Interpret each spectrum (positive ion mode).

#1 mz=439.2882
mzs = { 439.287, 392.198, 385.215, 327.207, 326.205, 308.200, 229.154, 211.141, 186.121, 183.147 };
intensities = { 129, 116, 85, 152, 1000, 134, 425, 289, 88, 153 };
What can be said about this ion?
C22H39N4O5+; most likely C22H38N4O5 as [M+H]+. No structure assigned. A better scan would help confirm this. Confidence 0.80. Eluted at 2.7 min.
Possible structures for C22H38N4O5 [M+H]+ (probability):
- CC(C)CC(N)C(=O)N1CCCC1C(=O)N1CCCC1C(=O)NC(CC(C)C)C(=O)O 7%
- CCC(C)C(N)C(=O)N1CCCC1C(=O)N1CCCC1C(=O)NC(CC(C)C)C(=O)O (in silico) 5%
- CCC(C)C(NC(=O)C1CCCN1C(=O)C1CCCN1C(=O)C(N)CC(C)C)C(=O)O (in silico) 3%
- CCC(C)C(N)C(=O)N1CCCC1C(=O)N1CCCC1C(=O)NC(C(=O)O)C(C)CC (in silico) 3%
- something else 82%

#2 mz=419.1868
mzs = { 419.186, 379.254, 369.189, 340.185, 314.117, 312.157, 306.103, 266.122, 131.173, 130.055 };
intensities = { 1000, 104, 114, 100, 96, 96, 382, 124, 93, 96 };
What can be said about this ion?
C18H28N4NaO6+; most likely C18H28N4O6 as [M+Na]+. No structure assigned. Likely class: Polypeptides. Another ion of the same compound would help confirm this. Confidence 0.88. Eluted at 2.5 min.

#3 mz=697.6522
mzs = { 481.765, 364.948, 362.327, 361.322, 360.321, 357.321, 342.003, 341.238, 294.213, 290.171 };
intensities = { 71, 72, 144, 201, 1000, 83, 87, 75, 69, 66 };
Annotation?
Tentative composition C44H86N2NaO2+. Another ion of the same compound would help confirm this. Confidence 0.88. Eluted at 8.3 min.

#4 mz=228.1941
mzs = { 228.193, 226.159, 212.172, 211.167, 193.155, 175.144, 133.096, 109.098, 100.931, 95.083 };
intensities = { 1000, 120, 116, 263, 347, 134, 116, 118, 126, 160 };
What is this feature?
Precursor loses NH3 to 211.167, H2O + NH3 to 193.155. Tentative composition C13H26NO2+. Eluted at 4.4 min.

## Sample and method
Instrument: maXis
Run details: blank injection
Study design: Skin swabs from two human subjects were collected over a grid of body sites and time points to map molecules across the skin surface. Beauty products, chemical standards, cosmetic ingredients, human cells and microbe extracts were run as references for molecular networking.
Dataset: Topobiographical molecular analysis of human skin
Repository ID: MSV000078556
